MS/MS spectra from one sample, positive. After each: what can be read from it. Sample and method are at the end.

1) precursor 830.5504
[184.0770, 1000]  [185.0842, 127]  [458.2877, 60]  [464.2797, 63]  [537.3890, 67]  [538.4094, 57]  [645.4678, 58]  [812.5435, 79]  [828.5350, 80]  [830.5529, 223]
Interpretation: Tentative composition C44H81NO11P+. Eluted at 487 s.

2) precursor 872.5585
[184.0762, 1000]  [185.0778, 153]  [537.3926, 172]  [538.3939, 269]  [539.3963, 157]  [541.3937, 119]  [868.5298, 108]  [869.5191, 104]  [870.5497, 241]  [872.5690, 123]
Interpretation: Tentative composition C46H83NO12P+. A better scan would help confirm this. Eluted at 505 s.
Fragment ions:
- 537.3926 = C28H58O7P+
- 538.3939 = C27H56NO9+
- 539.3963 = C31H55O7+
- 872.5690 = precursor

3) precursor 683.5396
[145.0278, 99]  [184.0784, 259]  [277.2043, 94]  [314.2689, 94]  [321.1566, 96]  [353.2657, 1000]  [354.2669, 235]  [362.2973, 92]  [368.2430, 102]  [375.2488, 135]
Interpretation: Tentative composition C38H76NaO8+. A better scan would help confirm this. Eluted at 506 s.
Fragment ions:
- 145.0278 = C9H5O2+
- 353.2657 = C19H38NaO4+

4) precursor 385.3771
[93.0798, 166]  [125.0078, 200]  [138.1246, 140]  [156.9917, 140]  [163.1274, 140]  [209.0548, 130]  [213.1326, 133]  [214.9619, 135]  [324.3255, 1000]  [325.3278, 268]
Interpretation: Tentative composition C23H49N2O2+. A better scan would help confirm this. Much of the strong signal is not assigned to this ion. Eluted at 465 s.

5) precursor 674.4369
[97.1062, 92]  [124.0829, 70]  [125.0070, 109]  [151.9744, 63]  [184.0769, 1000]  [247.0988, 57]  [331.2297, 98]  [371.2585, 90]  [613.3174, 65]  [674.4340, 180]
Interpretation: Tentative composition C35H65NO9P+. A better scan would help confirm this. Eluted at 498 s.

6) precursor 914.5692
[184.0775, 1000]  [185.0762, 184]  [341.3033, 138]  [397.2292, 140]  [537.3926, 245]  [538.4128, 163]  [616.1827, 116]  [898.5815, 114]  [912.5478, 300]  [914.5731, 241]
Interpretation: Tentative composition C48H85NO13P+. A better scan would help confirm this. Eluted at 484 s.

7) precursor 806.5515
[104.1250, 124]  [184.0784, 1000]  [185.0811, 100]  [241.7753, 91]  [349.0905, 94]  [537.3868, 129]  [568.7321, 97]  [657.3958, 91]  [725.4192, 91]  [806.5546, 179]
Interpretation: Tentative composition C42H81NO11P+. Much of the strong signal is not assigned to this ion. Eluted at 487 s.

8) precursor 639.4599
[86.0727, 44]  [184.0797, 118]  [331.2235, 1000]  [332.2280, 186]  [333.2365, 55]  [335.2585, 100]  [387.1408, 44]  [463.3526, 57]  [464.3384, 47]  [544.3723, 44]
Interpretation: Tentative composition C38H64NaO6+. Eluted at 494 s.
Fragment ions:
- 331.2235 = C19H32NaO3+
- 335.2585 = C21H35O3+
- 463.3526 = C30H48NaO2+

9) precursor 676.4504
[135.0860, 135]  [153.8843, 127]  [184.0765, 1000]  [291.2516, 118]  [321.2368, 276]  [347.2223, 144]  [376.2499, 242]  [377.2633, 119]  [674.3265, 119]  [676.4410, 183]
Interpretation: Tentative composition C35H67NO9P+. A better scan would help confirm this. Eluted at 484 s.
Fragment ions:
- 291.2516 = C16H35O4+
- 347.2223 = C21H31O4+

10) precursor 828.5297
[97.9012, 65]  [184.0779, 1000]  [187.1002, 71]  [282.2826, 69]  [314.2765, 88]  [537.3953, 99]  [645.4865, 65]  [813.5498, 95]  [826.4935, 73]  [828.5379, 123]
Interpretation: Tentative composition C42H80NNaO11P+. Another ion of the same compound would help confirm this. Eluted at 497 s.

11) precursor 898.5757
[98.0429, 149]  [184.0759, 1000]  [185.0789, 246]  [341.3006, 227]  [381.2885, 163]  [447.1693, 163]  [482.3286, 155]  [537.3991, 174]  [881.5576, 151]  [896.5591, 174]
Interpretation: Ion formula C48H85NO12P+; adduct and structure open. A better scan would help confirm this. Eluted at 504 s.
Fragment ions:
- 381.2885 = C22H39NO4+•
- 447.1693 = C27H28O4P+
- 482.3286 = C30H44NO4+
- 537.3991 = C28H57O9+
- 881.5576 = C48H82O12P+

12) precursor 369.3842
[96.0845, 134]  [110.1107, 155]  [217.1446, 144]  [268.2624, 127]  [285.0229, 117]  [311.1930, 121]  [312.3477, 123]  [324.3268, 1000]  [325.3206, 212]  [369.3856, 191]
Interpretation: Tentative composition C23H49N2O+. Eluted at 506 s.

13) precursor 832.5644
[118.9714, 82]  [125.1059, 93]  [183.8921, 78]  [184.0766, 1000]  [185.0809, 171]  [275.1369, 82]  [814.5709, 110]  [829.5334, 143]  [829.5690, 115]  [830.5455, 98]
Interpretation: Ion C44H83NO11P+, likely [M+H]+ of C44H82NO11P; structure open. A better scan would help confirm this. Eluted at 496 s.
Ranked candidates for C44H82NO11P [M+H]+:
- 0.15 p-isopgf2-pc, CCCCCCCCCCCCCCCC(=O)OCC(COP(=O)([O-])OCC[N+](C)(C)C)OC(=O)CCCC=CCC1C(O)CC(O)C1C=CC(O)CCCCC
- 0.85 not listed

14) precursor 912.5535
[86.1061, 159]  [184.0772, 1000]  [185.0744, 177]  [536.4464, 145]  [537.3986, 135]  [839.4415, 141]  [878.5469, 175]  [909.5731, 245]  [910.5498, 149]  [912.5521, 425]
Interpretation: Tentative composition C48H83NO13P+. A better scan would help confirm this. Eluted at 500 s.

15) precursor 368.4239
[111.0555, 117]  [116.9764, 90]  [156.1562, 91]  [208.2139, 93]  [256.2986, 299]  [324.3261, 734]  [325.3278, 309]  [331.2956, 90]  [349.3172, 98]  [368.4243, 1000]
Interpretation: Tentative composition C25H54N+. Eluted at 499 s.

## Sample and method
Organism: Mus musculus
MS platform: maXis
Study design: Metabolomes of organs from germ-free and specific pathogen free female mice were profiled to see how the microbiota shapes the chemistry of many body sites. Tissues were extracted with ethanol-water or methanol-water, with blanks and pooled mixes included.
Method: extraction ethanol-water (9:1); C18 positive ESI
Health: healthy
Sex: female
Extract: ethanol-water (9:1)
Genotype: specific pathogen free
Project: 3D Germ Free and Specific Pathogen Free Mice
